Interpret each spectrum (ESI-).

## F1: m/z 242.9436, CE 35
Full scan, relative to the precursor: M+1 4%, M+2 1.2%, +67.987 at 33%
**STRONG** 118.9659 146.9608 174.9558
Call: Likely inorganic or metal-containing ion. This scan alone may not settle the call. Observed at 6.2 min.

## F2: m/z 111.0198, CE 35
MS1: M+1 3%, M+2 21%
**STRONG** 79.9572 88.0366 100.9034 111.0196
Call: Tentative composition C4H3N2O2-. This scan alone may not settle the call. Observed at 6.2 min.

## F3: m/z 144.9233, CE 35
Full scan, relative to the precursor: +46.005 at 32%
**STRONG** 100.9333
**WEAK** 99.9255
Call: Likely inorganic or metal-containing ion. Observed at 6.2 min.

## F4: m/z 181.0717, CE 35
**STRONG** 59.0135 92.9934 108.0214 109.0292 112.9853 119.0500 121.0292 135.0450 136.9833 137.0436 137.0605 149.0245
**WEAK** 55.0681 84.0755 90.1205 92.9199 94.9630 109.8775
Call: Tentative composition C6H13O6-. Much of the strong signal is not assigned to this ion. The spectrum may be mixed. Observed at 6.1 min.

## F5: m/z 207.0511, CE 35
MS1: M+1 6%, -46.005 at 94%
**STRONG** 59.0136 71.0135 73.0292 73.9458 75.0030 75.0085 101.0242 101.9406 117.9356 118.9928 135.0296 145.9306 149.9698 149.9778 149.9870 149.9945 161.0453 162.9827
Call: The ion is C7H11O7-. Much of the strong signal is not assigned to this ion. Observed at 6.1 min.

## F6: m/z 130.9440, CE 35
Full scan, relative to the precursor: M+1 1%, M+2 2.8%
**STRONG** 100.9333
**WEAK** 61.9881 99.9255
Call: Likely inorganic or metal-containing ion. Observed at 6.1 min.

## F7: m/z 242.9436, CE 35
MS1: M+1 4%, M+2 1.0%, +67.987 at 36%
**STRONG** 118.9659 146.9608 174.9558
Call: Likely inorganic or metal-containing ion. This scan alone may not settle the call. Observed at 6.1 min.

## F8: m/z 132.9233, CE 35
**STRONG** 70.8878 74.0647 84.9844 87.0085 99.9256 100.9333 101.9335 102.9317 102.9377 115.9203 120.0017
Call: Likely inorganic or metal-containing ion. Observed at 6.2 min.

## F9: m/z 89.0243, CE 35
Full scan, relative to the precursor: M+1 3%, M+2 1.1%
**STRONG** 89.0241 [C3H5O3- precursor]
**WEAK** 62.9735 71.0136 [C3H3O2-] 87.0086
Call: Tentative composition C3H5O3-. Observed at 6.2 min.
Ranked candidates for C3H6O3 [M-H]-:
  1,1-dihydroxypropan-2-one, CC(=O)C(O)O 0.08
  Dihydroxyacetone, O=C(CO)CO 0.04
  not listed 0.88

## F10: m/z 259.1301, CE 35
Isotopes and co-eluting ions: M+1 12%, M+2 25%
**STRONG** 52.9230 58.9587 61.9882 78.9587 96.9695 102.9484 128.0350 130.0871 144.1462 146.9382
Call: The ion is C11H19N2O5-. Much of the strong signal is not assigned to this ion. Observed at 6.2 min.

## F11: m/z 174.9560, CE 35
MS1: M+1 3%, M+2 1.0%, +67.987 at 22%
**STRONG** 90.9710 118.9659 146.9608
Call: Probably not a sample metabolite as such: calcium adduct ion, CaC3H3O6-. Observed at 6.2 min.

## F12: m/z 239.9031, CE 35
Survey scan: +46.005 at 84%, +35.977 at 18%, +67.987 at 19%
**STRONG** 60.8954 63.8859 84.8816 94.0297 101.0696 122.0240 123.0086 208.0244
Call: Probably not a sample metabolite as such: iron adduct ion, FeC3H4O7S-. This scan alone may not settle the call. Observed at 6.2 min.

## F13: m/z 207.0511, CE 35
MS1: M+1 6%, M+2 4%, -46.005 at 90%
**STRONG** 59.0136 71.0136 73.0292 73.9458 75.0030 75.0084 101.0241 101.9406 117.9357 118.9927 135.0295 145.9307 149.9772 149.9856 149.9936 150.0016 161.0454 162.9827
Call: The ion is C7H11O7-. Much of the strong signal is not assigned to this ion. Observed at 6.2 min.

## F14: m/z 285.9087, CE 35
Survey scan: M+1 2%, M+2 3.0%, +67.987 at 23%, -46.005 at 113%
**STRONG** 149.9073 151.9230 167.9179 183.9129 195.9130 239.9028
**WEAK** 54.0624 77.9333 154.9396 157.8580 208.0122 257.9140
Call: Likely inorganic or metal-containing ion. Observed at 6.2 min.

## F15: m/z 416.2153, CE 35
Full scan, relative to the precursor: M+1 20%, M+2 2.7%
**STRONG** 53.0300 58.0295 [C2H4NO-] 66.0453 116.8819 131.0822 [C5H11N2O2-] 257.1987 270.7743 273.8215 343.1987 [C15H27N4O5-] 367.2682 373.2088 [C16H29N4O6-] 416.2143 [C17H30N5O7- precursor]
Call: C17H30N5O7-; most likely C17H31N5O7 as [M-H]-. No structure assigned. This scan alone may not settle the call. Observed at 6.1 min.

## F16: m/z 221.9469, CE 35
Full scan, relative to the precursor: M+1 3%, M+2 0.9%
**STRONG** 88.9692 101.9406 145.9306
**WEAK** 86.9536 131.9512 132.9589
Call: Likely inorganic or metal-containing ion. Observed at 6.1 min.

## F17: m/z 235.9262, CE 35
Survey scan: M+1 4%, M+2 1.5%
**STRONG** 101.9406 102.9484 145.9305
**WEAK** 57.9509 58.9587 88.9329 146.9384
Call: Likely inorganic or metal-containing ion. Observed at 6.2 min.

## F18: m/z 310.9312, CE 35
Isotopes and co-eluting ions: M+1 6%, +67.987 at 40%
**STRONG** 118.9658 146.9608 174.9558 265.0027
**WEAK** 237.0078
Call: Likely inorganic or metal-containing ion. Observed at 6.2 min.

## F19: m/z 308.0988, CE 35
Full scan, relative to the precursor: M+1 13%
**STRONG** 87.0085 [C3H3O3-] 98.0609 [C5H8NO-] 149.9836 170.0456 [C7H8NO4-]
**WEAK** 66.0970 115.8486 130.8919 149.9677 [C2NO7-] 149.9754 149.9915 150.0002 150.0078 156.9431 286.1009 287.3174 288.0436 289.8730 290.6842
Call: Tentatively N-acetylneuraminate, CC(=O)NC1C(O)CC(O)(C(=O)O)OC1C(O)C(O)CO (C11H19NO9, [M-H]-). Observed at 6.1 min.
Ranked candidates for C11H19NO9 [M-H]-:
  N-acetylneuraminate, CC(=O)NC1C(O)CC(O)(C(=O)O)OC1C(O)C(O)CO 0.66
  Aceneuramic acid, CC(=O)NC(C(O)CC(=O)C(=O)O)C(O)C(O)C(O)CO 0.06
  not listed 0.28

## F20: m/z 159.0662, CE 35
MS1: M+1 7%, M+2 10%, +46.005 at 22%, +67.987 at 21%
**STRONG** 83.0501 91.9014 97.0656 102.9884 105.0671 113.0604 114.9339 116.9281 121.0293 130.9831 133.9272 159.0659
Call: The ion is C7H11O4-. This scan alone may not settle the call. Much of the strong signal is not assigned to this ion. Observed at 6.2 min.

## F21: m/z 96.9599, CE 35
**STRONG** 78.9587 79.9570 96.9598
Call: Likely inorganic or metal-containing ion. Observed at 6.2 min.

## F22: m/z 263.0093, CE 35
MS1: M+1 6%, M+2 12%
**STRONG** 62.9638 80.9744 [H2O3P-] 104.9287 148.9185 199.0374 263.0092 [C5H13O8P2- precursor]
**WEAK** 125.9593 159.8615 183.0302 244.9991
Call: Tentative composition C5H13O8P2-. Observed at 6.2 min.

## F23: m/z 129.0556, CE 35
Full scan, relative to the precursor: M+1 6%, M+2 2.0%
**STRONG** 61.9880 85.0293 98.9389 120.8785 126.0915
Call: Tentative composition C6H9O3-. This scan alone may not settle the call. Much of the strong signal is not assigned to this ion. Observed at 6.1 min.

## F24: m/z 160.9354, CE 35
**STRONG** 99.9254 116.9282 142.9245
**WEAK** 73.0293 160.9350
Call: Likely inorganic or metal-containing ion. Observed at 6.2 min.

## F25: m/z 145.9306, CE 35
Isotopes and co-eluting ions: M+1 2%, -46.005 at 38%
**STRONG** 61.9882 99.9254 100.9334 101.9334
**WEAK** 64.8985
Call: Likely inorganic or metal-containing ion. Observed at 6.2 min.

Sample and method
Species: Homo sapiens
Acquired on: Thermo Fusion Tribrid Orbitrap
Study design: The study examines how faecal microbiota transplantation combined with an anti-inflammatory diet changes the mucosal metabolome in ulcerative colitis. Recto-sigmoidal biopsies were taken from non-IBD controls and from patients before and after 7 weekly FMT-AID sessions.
This injection: treatment: before FMT-AID; material: colon biopsy; clinical group: ulcerative colitis; factor: Pre-FMT; chromatography: Reversed phase; ACQUITY UPLC CSH C18 (100 x 1 mm, 1.7 um)
Study: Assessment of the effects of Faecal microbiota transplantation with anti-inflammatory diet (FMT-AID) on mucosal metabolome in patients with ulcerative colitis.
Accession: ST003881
